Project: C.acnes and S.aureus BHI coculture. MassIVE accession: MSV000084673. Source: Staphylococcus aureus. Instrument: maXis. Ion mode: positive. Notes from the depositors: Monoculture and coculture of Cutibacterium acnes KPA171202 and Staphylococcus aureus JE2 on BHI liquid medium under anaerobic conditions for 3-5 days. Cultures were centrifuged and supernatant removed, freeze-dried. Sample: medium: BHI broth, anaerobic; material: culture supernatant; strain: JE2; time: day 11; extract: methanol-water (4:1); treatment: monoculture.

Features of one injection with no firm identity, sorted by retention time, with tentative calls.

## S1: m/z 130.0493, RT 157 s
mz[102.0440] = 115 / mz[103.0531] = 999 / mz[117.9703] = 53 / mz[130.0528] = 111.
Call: Tentative composition C5H8NO3+. Some main peaks are unassigned, so the spectrum may be mixed.

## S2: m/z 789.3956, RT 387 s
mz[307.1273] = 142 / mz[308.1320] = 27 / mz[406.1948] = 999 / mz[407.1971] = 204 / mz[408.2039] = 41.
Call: Tentative composition C36H58N6NaO12+.

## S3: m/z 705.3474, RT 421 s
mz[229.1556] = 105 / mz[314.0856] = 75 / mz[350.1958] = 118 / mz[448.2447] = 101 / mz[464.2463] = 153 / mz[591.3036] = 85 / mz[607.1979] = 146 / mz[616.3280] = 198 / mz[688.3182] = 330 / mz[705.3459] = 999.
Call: Neutral losses: NH3 to 688.3182. Tentative formulas, best first: C42H49N4O4S+, score 0.08. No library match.

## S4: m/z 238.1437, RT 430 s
mz[109.0647] = 116 [C7H9O+ (C6H11NO2 lost)] / mz[136.1116] = 201 [C9H14N+ (C4H6O3 lost)] / mz[137.0954] = 30 / mz[137.1148] = 23 / mz[148.0750] = 120 [C9H10NO+ (C4H10O2 lost)] / mz[149.0808] = 30 / mz[150.1277] = 68 [C10H16N+ (C3H4O3 lost)] / mz[178.1217] = 999 [C11H16NO+ (C2H4O2 lost)] / mz[179.1239] = 159 / mz[238.1438] = 78 [C13H20NO3+ (precursor)].
Call: Ion C13H20NO3+, likely [M+H]+ of C13H19NO3; structure open.

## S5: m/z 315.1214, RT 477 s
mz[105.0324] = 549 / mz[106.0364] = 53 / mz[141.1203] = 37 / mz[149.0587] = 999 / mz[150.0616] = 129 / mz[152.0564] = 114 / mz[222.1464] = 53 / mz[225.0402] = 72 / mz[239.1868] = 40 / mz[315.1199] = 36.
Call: Tentative formulas, best first: C18H19O5+, score 0.62. If right, neutral C18H18O5, [M+H]+. Assuming C18H19O5+: fragments: 149.0587 C9H9O2+, 105.0324 C7H5O+. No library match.

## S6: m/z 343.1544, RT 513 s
mz[105.0326] = 999 [C7H5O+] / mz[105.9796] = 45 / mz[106.0366] = 124 / mz[148.0370] = 42 / mz[153.0219] = 38 / mz[163.0751] = 539 [C10H11O2+ (C10H12O3 lost)] / mz[164.0775] = 72 / mz[166.0612] = 43 / mz[257.0760] = 57 / mz[305.2552] = 53.
Call: Tentatively Di(propylene glycol) dibenzoate, CC(COCC(C)OC(=O)c1ccccc1)OC(=O)c1ccccc1 (C20H22O5, [M+H]+). Likely class: Benzene and substituted derivatives.
Structure candidates for C20H22O5 [M+H]+, most likely first: Di(propylene glycol) dibenzoate, CC(COCC(C)OC(=O)c1ccccc1)OC(=O)c1ccccc1, p=59%; 2-(2-benzoyloxypropoxy)propyl benzoate, CC(COC(=O)c1ccccc1)OCC(C)OC(=O)c1ccccc1, p=11%; 3-(3-benzoyloxypropoxy)propyl benzoate, O=C(OCCCOCCCOC(=O)c1ccccc1)c1ccccc1, p=10%; 2-(1-benzoyloxypropan-2-yloxy)propyl benzoate, CC(COC(=O)c1ccccc1)OC(C)COC(=O)c1ccccc1, p=9%; other, p=11%

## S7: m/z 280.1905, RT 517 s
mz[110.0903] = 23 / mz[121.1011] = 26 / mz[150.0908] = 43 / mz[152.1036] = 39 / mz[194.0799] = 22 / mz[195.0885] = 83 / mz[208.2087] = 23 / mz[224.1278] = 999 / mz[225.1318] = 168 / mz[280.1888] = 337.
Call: Neutral losses: C4H8 to 224.1278. Tentative formulas, best first: C16H26NO3+, score 0.69. If right, neutral C16H25NO3, [M+H]+. Assuming C16H26NO3+: fragments: 224.1278 C12H18NO3+, 150.0908 C9H12NO+. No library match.

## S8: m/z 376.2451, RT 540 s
mz[131.1374] = 79 / mz[136.1153] = 178 / mz[164.1041] = 77 [C8H15NNaO+] / mz[182.1160] = 123 [C10H16NO2+ (C10H19NaO2 lost)] / mz[204.0984] = 171 [C10H15NNaO2+ (C10H20O2 lost)] / mz[264.1205] = 221 [C12H19NNaO4+ (C8H16 lost)] / mz[264.1810] = 61 / mz[316.2256] = 116 [C20H30NO2+ (H5NaO2 lost)] / mz[374.1794] = 61 / mz[376.2460] = 999 [C20H35NNaO4+ (precursor)].
Call: Ion C20H35NNaO4+, likely [M+Na]+ of C20H35NO4; structure open. Another ion of the same compound would help confirm this.
